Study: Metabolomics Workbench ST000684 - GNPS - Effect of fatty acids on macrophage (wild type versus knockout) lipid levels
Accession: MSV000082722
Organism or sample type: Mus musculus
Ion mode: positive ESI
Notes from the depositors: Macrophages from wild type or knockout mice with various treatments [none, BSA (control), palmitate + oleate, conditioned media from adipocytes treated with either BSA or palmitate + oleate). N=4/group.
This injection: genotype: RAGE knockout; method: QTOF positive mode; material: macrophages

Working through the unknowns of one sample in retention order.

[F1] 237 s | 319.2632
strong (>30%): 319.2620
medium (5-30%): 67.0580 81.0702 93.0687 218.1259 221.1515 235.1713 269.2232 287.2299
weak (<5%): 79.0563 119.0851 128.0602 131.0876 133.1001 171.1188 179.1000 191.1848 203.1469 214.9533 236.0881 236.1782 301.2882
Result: Best ion formula, uncertain: C21H35O2+.

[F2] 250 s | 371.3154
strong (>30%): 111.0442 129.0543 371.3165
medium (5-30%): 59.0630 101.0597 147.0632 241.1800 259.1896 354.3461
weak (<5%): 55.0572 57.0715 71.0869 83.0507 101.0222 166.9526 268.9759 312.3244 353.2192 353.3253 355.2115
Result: Best ion formula, uncertain: C22H43O4+. This spectrum alone may not be enough to confirm it.
Annotated peaks: 371.3165 C22H43O4+ (precursor); 259.1896 C14H27O4+; 241.1800 C14H25O3+; 129.0543 C6H9O3+; 111.0442 C6H7O2+; 101.0597 C5H9O2+
Chance of each structure for C22H42O4 [M+H]+: Di(2-ethylhexyl) adipate, CCCCC(CC)COC(=O)CCCCC(=O)OCC(CC)CCCC, p=0.39; Dioctyl adipate, CCCCCCCCOC(=O)CCCCC(=O)OCCCCCCCC, p=0.07; not listed, p=0.54

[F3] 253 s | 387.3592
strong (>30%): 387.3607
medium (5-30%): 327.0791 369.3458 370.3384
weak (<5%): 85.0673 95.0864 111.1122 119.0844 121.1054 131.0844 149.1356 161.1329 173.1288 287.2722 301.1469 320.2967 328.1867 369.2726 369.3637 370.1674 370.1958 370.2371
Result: Best ion formula, uncertain: C27H47O+. A better scan would help confirm this.

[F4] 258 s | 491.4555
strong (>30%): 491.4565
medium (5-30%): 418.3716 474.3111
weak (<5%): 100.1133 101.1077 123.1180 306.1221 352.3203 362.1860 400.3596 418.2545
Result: Fragments with one fitting formula: 123.1180 C9H15+, 101.1077 C5H13N2+, 100.1133 C6H14N+.

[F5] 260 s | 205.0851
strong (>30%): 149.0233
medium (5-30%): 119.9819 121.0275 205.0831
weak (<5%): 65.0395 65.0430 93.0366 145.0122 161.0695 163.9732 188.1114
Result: [M+H-H2O]+ of C12H14O4; best candidate, uncertain: Monobutyl phthalate, CCCCOC(=O)c1ccccc1C(=O)O. A better scan would help confirm this.
Annotated peaks: 149.0233 C8H5O3+; 121.0275 C7H5O2+
Chance of each structure for C12H14O4 [M+H-H2O]+: Monobutyl phthalate, CCCCOC(=O)c1ccccc1C(=O)O, p=0.67; not listed, p=0.33

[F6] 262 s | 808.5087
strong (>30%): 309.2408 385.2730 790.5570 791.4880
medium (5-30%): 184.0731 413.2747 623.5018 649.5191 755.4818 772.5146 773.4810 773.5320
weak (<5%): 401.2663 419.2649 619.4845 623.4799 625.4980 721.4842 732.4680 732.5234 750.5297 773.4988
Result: Best ion formula, uncertain: C44H75NO10P+.
Annotated peaks: 791.4880 C44H72O10P+; 773.4810 C44H70O9P+; 755.4818 C41H72O10P+; 649.5191 C43H69O4+; 625.4980 C37H70O5P+; 309.2408 C19H33O3+; 184.0731 C5H15NO4P+

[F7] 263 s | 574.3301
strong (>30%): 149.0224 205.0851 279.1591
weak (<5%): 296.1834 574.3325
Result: Tentative formulas, best first: C32H49NO6P+ 0.19.

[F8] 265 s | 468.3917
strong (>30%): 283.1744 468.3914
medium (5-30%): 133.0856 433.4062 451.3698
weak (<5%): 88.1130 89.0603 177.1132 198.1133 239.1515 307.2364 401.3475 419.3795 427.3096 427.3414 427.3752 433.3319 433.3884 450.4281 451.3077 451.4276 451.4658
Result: Best ion formula, uncertain: C24H54NO7+.
Annotated peaks: 468.3914 C24H54NO7+ (precursor); 283.1744 C12H27O7+; 198.1133 C10H16NO3+
Chance of each structure for C24H50O7 [M+NH4]+: Hexaethylene glycol monododecyl ether, CCCCCCCCCCCCOCCOCCOCCOCCOCCOCCO, p=0.44; not listed, p=0.56
